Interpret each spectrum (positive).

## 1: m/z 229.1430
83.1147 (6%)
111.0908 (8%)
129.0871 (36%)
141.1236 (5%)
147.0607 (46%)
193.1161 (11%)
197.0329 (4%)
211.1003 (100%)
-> Composition C12H21O4+; not identified further. A better scan would help confirm this. Much of the strong signal is not assigned to this ion. Retention 19.5 min.

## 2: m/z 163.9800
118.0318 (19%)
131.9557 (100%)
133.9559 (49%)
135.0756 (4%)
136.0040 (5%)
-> Reads as inorganic or metal-containing ion. Retention 19.5 min.

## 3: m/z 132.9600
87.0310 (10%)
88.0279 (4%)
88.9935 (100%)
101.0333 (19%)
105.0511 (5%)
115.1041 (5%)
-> Reads as inorganic or metal-containing ion. A better scan would help confirm this. Retention 19.5 min.

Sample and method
Sample origin: Homo sapiens
MS platform: LTQ Orbitrap Velos (Thermo Scientific)
Run details: material: maternal plasma
Data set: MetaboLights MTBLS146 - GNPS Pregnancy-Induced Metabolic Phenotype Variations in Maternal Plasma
Tags: Homo sapiens
MassIVE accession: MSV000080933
